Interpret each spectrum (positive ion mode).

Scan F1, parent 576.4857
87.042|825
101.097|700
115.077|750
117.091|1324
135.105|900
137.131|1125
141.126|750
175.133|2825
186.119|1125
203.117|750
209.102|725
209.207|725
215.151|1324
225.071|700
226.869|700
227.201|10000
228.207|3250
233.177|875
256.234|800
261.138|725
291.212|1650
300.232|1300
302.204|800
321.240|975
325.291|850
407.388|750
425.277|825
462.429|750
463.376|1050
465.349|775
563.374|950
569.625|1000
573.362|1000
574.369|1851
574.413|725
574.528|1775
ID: Ion formula probably C32H66NO7+. This scan alone may not settle the call. Elutes at 9.3 min.
Peaks:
  463.376 C29H51O4+ (C3H15NO3 lost)
  462.429 C30H56NO2+ (C2H10O5 lost)
  300.232 C20H30NO+
  291.212 C22H27+
  227.201 C14H27O2+
  209.102 C8H17O6+
  175.133 C9H19O3+
  117.091 C6H13O2+

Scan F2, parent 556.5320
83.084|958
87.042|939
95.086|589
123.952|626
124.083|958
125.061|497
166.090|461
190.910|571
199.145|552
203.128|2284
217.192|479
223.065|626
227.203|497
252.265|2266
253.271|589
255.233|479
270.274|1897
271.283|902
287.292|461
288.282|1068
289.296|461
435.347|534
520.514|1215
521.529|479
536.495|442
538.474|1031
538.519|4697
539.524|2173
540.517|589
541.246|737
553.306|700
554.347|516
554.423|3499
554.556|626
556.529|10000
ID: Ion formula probably C34H70NO4+. Elutes at 9.3 min.

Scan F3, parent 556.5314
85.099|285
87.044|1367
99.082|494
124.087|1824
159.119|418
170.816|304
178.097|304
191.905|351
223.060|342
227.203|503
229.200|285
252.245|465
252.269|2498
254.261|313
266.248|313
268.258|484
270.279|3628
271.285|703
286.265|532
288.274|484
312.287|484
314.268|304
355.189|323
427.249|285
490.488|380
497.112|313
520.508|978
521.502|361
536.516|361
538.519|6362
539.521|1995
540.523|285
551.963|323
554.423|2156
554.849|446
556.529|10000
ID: Likely formula C34H69NO4 ([M+H]+, ion C34H70NO4+). Elutes at 9.3 min.
Peaks:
  556.529 C34H70NO4+ precursor
  538.519 C34H68NO3+ (H2O lost)
  520.508 C34H66NO2+ (2 H2O lost)
  314.268 C18H36NO3+
  270.279 C17H36NO+
  266.248 C17H32NO+
  252.269 C17H34N+
  87.044 C4H7O2+

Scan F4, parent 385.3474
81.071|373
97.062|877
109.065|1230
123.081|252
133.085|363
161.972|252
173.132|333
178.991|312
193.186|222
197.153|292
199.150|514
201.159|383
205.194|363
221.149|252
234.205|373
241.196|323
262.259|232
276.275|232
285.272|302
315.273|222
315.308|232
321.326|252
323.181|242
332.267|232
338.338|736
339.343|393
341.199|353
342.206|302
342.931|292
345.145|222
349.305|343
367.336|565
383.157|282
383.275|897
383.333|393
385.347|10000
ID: Ion formula probably C27H45O+. Elutes at 9.4 min.

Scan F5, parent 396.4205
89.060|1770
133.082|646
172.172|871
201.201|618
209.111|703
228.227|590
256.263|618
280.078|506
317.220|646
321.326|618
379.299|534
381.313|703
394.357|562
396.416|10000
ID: The ion is C26H54NO+. This scan alone may not settle the call. Elutes at 9.4 min.

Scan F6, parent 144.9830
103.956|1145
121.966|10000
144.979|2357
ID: Ion formula probably C5H2N2NaS+. This scan alone may not settle the call. Much of the strong signal is not assigned to this ion. Elutes at 9.6 min.

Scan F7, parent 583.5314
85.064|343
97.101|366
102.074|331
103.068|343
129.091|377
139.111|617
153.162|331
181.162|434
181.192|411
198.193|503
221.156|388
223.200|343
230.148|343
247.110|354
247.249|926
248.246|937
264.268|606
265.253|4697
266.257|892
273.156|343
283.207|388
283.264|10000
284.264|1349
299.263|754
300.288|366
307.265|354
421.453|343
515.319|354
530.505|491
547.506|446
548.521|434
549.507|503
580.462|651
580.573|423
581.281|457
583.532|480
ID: Likely formula C36H70O5 ([M+H]+, ion C36H71O5+). Elutes at 9.6 min.
Candidates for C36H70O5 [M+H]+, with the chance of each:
  0.19 12-(12-hydroxyoctadecanoyloxy)octadecanoic acid, CCCCCCC(O)CCCCCCCCCCC(=O)OC(CCCCCC)CCCCCCCCCCC(=O)O
  0.09 12-(7-hydroxyoctadecanoyloxy)octadecanoic acid, CCCCCCCCCCCC(O)CCCCCC(=O)OC(CCCCCC)CCCCCCCCCCC(=O)O
  0.03 2-(2-hexadecanoyloxyethoxy)ethyl hexadecanoate, CCCCCCCCCCCCCCCC(=O)OCCOCCOC(=O)CCCCCCCCCCCCCCC
  0.69 not listed
Peaks:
  583.532 C36H71O5+ precursor
  547.506 C36H67O3+ (2 H2O lost)
  283.264 C18H35O2+
  265.253 C18H33O+
  139.111 C9H15O+

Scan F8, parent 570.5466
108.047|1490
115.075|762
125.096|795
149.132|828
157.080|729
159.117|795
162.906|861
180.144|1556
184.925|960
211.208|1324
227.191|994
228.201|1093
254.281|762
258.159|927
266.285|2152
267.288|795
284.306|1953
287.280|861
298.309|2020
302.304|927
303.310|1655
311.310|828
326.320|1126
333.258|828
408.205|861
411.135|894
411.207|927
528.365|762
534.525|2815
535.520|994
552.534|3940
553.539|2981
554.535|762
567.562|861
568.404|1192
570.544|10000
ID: Likely the lipid Cer 35:0;O3 (C35H71NO4, [M+H]+). Elutes at 9.6 min.

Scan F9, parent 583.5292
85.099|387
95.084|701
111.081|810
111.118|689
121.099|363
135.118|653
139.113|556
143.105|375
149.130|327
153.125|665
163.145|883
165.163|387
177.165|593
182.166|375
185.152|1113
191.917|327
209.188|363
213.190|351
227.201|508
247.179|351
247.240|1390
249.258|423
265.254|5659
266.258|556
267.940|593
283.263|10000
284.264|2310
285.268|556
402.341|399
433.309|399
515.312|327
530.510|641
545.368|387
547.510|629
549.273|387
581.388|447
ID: The ion is C36H71O5+. This scan alone may not settle the call. Elutes at 9.6 min.
Peaks:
  547.510 C36H67O3+ (2 H2O lost)
  283.263 C18H35O2+
  249.258 C18H33+
  227.201 C14H27O2+
  185.152 C11H21O2+
  135.118 C10H15+
  111.081 C7H11O+

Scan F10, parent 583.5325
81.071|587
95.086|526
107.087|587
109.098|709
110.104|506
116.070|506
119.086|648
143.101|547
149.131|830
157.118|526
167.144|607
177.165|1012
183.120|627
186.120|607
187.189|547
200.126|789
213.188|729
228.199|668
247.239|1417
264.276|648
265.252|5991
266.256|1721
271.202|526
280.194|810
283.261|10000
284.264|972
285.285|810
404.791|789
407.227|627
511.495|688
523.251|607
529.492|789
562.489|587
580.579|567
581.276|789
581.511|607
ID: Likely formula C36H70O5 ([M+H]+, ion C36H71O5+). This scan alone may not settle the call. Elutes at 9.6 min.
Candidates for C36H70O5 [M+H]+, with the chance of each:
  0.17 12-(7-hydroxyoctadecanoyloxy)octadecanoic acid, CCCCCCCCCCCC(O)CCCCCC(=O)OC(CCCCCC)CCCCCCCCCCC(=O)O
  0.07 12-(12-hydroxyoctadecanoyloxy)octadecanoic acid, CCCCCCC(O)CCCCCCCCCCC(=O)OC(CCCCCC)CCCCCCCCCCC(=O)O
  0.76 not listed
Peaks:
  283.261 C18H35O2+
  265.252 C18H33O+
  177.165 C13H21+
  119.086 C9H11+
  95.086 C7H11+

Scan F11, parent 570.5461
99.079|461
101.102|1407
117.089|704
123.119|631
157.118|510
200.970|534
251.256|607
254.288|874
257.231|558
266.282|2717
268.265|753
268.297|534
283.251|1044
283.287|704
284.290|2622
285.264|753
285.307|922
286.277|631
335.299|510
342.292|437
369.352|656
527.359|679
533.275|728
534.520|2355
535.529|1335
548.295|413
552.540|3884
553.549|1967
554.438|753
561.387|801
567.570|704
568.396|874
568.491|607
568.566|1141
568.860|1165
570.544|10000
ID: The ion is C35H72NO4+. Elutes at 9.6 min.

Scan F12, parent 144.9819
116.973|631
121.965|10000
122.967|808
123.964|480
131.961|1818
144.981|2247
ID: Reads as inorganic or metal-containing ion. Elutes at 9.8 min.

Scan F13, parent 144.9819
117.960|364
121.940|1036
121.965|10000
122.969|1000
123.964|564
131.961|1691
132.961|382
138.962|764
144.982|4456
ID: Reads as inorganic or metal-containing ion. Elutes at 9.8 min.

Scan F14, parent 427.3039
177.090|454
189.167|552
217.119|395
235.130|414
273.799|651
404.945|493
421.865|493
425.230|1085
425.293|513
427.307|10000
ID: Ion formula probably C25H39N4O2+. This scan alone may not settle the call. Elutes at 9.8 min.

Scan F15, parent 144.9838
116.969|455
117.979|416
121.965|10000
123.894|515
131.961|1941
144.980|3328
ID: Ion formula probably C5H2N2NaS+. This scan alone may not settle the call. Much of the strong signal is not assigned to this ion. Elutes at 9.9 min.

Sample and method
Species: Homo sapiens
MS platform: maXis
Study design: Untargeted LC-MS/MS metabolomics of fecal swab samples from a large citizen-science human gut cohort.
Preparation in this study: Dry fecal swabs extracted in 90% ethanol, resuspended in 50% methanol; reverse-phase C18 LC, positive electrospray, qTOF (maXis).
Clinical group: unhealthy (not otherwise specified)
Material: feces
Extract: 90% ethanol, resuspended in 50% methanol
Dataset: AmericanGut3K dataset
